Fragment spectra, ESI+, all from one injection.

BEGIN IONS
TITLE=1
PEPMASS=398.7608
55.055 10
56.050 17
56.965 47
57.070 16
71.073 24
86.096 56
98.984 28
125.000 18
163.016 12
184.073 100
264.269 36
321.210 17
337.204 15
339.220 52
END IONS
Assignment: By mass alone: 86.096 C5H12N+, 57.070 C4H9+, 56.050 C3H6N+, 55.055 C4H7+. No confident formula. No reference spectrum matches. Retention time: 648 s.

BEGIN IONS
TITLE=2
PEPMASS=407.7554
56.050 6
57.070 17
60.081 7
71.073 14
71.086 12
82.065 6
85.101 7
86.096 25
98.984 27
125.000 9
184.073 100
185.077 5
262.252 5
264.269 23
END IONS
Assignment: By mass alone: 86.096 C5H12N+, 85.101 C6H13+, 82.065 C5H8N+, 71.086 C5H11+, 60.081 C3H10N+, 57.070 C4H9+, 56.050 C3H6N+. No confident formula. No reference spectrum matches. Retention time: 738 s.

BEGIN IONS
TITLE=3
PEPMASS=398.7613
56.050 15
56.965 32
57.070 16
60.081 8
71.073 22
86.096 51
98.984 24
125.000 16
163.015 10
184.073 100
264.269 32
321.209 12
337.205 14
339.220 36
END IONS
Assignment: By mass alone: 86.096 C5H12N+, 60.081 C3H10N+, 57.070 C4H9+, 56.050 C3H6N+. No confident formula. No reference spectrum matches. Retention time: 681 s.

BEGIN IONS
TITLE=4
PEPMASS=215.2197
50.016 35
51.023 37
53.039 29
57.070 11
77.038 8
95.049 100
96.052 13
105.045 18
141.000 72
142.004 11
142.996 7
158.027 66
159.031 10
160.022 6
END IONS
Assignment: No confident formula. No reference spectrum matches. Retention time: 778 s.

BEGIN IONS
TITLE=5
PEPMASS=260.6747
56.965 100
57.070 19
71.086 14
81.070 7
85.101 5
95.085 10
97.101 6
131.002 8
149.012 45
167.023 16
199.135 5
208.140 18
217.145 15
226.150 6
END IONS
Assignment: By mass alone: 57.070 C4H9+. No confident formula. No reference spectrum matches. Retention time: 772 s.

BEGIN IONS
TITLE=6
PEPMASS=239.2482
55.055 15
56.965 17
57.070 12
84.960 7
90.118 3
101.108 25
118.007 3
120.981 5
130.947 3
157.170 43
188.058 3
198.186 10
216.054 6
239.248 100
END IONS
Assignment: Ion C15H31N2+, likely [M+H]+ of C15H30N2; structure open. Likely class: Organonitrogen compounds. A better scan would help confirm this. Estimated probability 0.81. Retention time: 603 s.
Annotated peaks: 239.248 precursor | 157.170 C9H21N2+ (C6H10 lost) | 101.108 C5H13N2+ (C10H18 lost) | 57.070 C4H9+ (C11H22N2 lost) | 55.055 C4H7+ (C11H24N2 lost)
Candidates for C15H30N2 [M+H]+, with the chance of each: CCCCN(C=NC1CCCCC1)CCCC (in silico) 16% | none of these 84%

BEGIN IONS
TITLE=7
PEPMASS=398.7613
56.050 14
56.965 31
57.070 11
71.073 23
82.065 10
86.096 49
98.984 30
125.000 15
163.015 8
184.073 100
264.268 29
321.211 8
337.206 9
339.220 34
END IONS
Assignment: By mass alone: 86.096 C5H12N+, 82.065 C5H8N+, 57.070 C4H9+, 56.050 C3H6N+. No confident formula. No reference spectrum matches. Retention time: 729 s.

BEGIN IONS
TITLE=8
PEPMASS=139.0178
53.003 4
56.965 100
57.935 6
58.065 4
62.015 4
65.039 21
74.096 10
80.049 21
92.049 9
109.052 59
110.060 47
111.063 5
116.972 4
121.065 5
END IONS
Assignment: By mass alone: 92.049 C6H6N+, 65.039 C5H5+. No confident formula. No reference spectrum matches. Retention time: 677 s.

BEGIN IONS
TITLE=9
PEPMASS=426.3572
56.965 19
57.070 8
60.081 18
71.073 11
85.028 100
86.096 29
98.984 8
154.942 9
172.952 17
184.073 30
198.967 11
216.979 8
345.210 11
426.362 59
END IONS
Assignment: By mass alone: 86.096 C5H12N+, 85.028 C4H5O2+, 60.081 C3H10N+, 57.070 C4H9+. Possible markers: 85.028 (the acylcarnitine marker). No confident formula. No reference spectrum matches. Retention time: 735 s.

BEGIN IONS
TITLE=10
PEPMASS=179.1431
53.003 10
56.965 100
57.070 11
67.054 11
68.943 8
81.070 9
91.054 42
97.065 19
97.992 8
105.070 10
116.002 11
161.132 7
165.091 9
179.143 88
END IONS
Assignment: Ion C12H19O+, likely [M+H]+ of C12H18O; structure open. Retention time: 636 s.

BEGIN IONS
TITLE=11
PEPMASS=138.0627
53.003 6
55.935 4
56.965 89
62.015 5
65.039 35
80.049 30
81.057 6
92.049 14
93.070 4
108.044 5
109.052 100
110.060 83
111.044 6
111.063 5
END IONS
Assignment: No confident formula. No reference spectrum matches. Retention time: 607 s.

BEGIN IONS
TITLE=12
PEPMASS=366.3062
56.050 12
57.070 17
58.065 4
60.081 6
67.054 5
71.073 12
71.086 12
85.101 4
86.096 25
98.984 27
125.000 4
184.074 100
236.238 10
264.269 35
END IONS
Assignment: By mass alone: 86.096 C5H12N+, 71.086 C5H11+, 60.081 C3H10N+, 57.070 C4H9+, 56.050 C3H6N+. No confident formula. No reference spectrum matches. Retention time: 674 s.

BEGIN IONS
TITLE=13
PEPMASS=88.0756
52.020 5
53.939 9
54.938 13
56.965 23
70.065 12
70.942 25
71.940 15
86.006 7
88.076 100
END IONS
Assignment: Ion C4H10NO+, likely [M+H]+ of C4H9NO; structure open. Retention time: 647 s.

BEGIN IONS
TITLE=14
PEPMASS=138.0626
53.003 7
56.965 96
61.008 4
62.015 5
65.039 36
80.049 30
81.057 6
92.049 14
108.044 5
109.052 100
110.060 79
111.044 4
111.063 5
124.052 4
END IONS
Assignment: No confident formula. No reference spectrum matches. Retention time: 699 s.

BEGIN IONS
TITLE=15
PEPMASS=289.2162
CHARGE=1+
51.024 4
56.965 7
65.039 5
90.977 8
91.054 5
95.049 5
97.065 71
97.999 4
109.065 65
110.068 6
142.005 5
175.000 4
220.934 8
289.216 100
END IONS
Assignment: Likely Testosterone, CC12CCC(=O)C=C1CCC1C2CCC2(C)C(O)CCC12 (C19H28O2, [M+H]+). Estimated probability 0.71. Retention time: 633 s.
Annotated peaks: 289.216 precursor | 109.065 C7H9O+ (C12H20O lost) | 97.065 C6H9O+ (C13H20O lost) | 95.049 C6H7O+ (C13H22O lost) | 91.054 C7H7+ (C12H22O2 lost) | 65.039 C5H5+ | 51.024 C4H3+
Candidates for C19H28O2 [M+H]+, with the chance of each: Testosterone, CC12CCC(=O)C=C1CCC1C2CCC2(C)C(O)CCC12 71% | CC12CCC(=O)C=C1CCC1C3CCCC3(CO)CCC12 4% | Benorterone, CC12CCC(=O)C=C1CC1C2CCC2(C)C1CCC2(C)O 3% | none of these 22%

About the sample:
Source: Homo sapiens
MS platform: Q Exactive
This injection: clinical group: first episode psychosis; material: plasma; method: 10 uL injection
Project: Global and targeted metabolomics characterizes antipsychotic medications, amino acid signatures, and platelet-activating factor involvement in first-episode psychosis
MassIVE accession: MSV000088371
